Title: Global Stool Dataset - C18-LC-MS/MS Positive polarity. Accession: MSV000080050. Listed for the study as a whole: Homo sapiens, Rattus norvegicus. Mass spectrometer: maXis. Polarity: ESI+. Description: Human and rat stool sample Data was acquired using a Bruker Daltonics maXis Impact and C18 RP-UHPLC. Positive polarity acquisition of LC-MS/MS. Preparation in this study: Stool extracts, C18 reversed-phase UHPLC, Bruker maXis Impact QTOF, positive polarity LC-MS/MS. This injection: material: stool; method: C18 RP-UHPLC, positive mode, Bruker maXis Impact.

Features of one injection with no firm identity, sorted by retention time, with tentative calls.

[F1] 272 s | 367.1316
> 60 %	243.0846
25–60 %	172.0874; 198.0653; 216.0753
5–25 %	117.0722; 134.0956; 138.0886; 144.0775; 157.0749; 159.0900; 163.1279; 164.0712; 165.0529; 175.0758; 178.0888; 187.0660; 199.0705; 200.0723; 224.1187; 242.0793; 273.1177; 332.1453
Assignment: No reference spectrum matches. Formula: undetermined. Fragments with one fitting formula: 157.0749 C10H9N2+, 134.0956 C9H12N+.

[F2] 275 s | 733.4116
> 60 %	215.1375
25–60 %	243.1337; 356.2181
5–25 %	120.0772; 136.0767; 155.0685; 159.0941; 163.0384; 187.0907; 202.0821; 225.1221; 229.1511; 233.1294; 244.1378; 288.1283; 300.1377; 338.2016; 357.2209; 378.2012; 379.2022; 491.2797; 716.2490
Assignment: Likely formula C36H56N6O10 ([M+H]+, ion C36H57N6O10+).
Peak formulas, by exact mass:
163.0384: C9H7O3+
202.0821: C7H12N3O4+
215.1375: C10H19N2O3+
225.1221: C11H17N2O3+
338.2016: C12H28N5O6+
378.2012: C19H28N3O5+
491.2797: C20H39N6O8+

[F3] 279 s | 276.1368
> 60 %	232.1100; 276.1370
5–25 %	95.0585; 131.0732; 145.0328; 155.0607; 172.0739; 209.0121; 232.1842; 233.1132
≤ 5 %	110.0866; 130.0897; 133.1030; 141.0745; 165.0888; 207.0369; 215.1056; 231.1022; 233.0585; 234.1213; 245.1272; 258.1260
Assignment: Tentative composition C19H18NO+. A better scan would help confirm this.
Peak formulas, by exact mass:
172.0739: C11H10NO+
232.1100: C17H14N+ (C2H4O lost)
258.1260: C19H16N+ (H2O lost)
276.1370: C19H18NO+ (precursor)

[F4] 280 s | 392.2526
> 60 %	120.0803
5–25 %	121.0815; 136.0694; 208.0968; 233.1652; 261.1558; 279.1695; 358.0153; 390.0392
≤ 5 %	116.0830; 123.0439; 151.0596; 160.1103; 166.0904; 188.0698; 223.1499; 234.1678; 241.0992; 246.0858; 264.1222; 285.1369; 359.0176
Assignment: Likely formula C21H33N3O4 ([M+H]+, ion C21H34N3O4+). A better scan would help confirm this.
Peak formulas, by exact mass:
120.0803: C8H10N+
123.0439: C7H7O2+
188.0698: C11H10NO2+
208.0968: C11H14NO3+
264.1222: C14H18NO4+
279.1695: C15H23N2O3+
Possible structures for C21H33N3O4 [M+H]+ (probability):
Phe-Leu-Leu, CC(C)CC(NC(=O)C(CC(C)C)NC(=O)C(N)Cc1ccccc1)C(=O)O: 0.04
Leu-Leu-Phe, CC(C)CC(N)C(=O)NC(CC(C)C)C(=O)NC(Cc1ccccc1)C(=O)O: 0.03
Ile-Phe-Leu, CCC(C)C(N)C(=O)NC(Cc1ccccc1)C(=O)NC(CC(C)C)C(=O)O: 0.03
none of these: 0.90

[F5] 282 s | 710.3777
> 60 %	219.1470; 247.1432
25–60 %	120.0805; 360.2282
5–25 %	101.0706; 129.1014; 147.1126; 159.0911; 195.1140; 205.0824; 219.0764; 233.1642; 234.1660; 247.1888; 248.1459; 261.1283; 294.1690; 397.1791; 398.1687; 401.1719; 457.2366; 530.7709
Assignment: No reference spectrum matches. Formula: undetermined. Fragments with one fitting formula: 159.0911 C10H11N2+, 120.0805 C8H10N+, 101.0706 C4H9N2O+.

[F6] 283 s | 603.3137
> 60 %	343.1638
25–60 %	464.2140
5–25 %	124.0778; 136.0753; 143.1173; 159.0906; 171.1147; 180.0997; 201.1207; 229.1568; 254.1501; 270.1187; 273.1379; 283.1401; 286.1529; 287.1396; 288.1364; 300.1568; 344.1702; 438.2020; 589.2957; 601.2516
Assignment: Likely formula C29H42N6O8 ([M+H]+, ion C29H43N6O8+). Class: Polypeptides. A better scan would help confirm this.
Peak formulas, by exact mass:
136.0753: C8H10NO+
143.1173: C7H15N2O+
159.0906: C10H11N2+
180.0997: C8H12N4O+•
229.1568: C16H21O+
270.1187: C10H16N5O4+
286.1529: C16H20N3O2+
287.1396: C19H17N3+•
288.1364: C20H18NO+
343.1638: C19H23N2O4+
589.2957: C28H41N6O8+ (CH2 lost)

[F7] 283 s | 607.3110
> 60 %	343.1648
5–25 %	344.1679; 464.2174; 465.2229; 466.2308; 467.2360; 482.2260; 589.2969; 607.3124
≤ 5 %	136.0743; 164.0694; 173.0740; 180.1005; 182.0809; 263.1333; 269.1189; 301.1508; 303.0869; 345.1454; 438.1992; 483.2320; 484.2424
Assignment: Likely formula C33H42N4O7 ([M+H]+, ion C33H43N4O7+). Class: Tetrapyrroles and derivatives.
Peak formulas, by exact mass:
164.0694: C9H10NO2+
303.0869: C17H11N4O2+
343.1648: C19H23N2O4+
466.2308: C26H32N3O5+
482.2260: C26H32N3O6+
589.2969: C33H41N4O6+ (H2O lost)
607.3124: C33H43N4O7+ (precursor)

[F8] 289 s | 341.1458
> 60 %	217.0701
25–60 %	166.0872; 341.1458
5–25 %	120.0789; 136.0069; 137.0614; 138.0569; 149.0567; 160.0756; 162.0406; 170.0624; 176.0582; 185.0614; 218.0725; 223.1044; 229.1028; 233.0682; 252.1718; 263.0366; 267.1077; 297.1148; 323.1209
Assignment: Composition C17H22N2NaO4+; not identified further. Another ion of the same compound would help confirm this.

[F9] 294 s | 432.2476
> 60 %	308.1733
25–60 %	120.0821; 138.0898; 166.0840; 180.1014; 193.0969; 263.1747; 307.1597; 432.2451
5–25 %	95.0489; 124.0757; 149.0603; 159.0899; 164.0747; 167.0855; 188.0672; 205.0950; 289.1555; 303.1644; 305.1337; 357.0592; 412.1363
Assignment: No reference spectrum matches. Formula: undetermined. Fragments with one fitting formula: 167.0855 C13H11+, 124.0757 C7H10NO+, 95.0489 C6H7O+.

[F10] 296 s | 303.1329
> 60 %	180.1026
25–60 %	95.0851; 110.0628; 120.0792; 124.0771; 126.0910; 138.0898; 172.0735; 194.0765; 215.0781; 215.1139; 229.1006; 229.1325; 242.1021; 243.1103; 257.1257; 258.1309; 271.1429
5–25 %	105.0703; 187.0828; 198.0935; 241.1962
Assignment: Composition C16H19N2O4+; not identified further. A better scan would help confirm this.

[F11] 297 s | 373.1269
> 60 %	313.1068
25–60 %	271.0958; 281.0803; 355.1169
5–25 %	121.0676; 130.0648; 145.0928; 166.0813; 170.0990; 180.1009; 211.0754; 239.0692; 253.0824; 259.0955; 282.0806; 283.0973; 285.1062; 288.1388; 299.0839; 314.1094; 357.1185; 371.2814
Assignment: Tentative composition C20H21O7+.

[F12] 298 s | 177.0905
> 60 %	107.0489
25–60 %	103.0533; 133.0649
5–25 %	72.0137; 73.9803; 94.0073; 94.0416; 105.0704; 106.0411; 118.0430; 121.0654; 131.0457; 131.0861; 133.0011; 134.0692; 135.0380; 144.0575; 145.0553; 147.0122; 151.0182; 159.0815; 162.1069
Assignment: Likely formula C11H12O2 ([M+H]+, ion C11H13O2+).
Peak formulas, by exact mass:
103.0533: C8H7+ (C3H6O2 lost)
105.0704: C8H9+ (C3H4O2 lost)
107.0489: C7H7O+ (C4H6O lost)
133.0649: C9H9O+ (C2H4O lost)
Possible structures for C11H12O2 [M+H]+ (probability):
6-Methoxy-1-tetralone, COc1ccc2c(c1)CCCC2=O: 0.11
5-Methoxy-1-tetralone, COc1cccc2c1CCCC2=O: 0.04
none of these: 0.85

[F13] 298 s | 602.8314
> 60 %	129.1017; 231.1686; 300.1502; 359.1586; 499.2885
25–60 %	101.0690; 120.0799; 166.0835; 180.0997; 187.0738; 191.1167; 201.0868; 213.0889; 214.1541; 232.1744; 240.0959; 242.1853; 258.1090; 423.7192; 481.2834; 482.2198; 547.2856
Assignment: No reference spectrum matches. Formula: undetermined. Fragments with one fitting formula: 129.1017 C6H13N2O+, 120.0799 C8H10N+.

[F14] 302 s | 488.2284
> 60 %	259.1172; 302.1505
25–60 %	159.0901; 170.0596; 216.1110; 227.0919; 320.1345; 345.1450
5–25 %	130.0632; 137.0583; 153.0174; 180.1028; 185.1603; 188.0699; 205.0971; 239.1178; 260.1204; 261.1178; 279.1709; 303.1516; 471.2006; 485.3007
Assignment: [M+H]+ of C27H29N5O4; a weak lead is NC(Cc1c[nH]c2ccccc12)C(=O)N1CCCC1C(=O)NC(Cc1c[nH]c2ccccc12)C(=O)O or something close to it.
Peak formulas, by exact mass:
137.0583: C8H9O2+
153.0174: C7H5O4+
159.0901: C10H11N2+
170.0596: C11H8NO+
188.0699: C11H10NO2+
205.0971: C11H13N2O2+
227.0919: C12H11N4O+
239.1178: C15H15N2O+
259.1172: C13H15N4O2+
279.1709: C18H21N3+•
320.1345: C14H18N5O4+
345.1450: C21H19N3O2+•
471.2006: C27H27N4O4+ (NH3 lost)
Possible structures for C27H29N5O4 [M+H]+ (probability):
NC(Cc1c[nH]c2ccccc12)C(=O)N1CCCC1C(=O)NC(Cc1c[nH]c2ccccc12)C(=O)O: 0.40
NC(Cc1c[nH]c2ccccc12)C(=O)NC(Cc1c[nH]c2ccccc12)C(=O)N1CCCC1C(=O)O: 0.11
none of these: 0.49

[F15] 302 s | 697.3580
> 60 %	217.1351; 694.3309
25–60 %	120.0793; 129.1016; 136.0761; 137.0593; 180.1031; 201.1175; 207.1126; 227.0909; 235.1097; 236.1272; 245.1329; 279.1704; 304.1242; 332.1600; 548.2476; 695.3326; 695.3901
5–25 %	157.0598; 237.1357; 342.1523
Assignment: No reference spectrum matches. Formula: undetermined. Fragments with one fitting formula: 157.0598 C6H9N2O3+, 129.1016 C6H13N2O+.
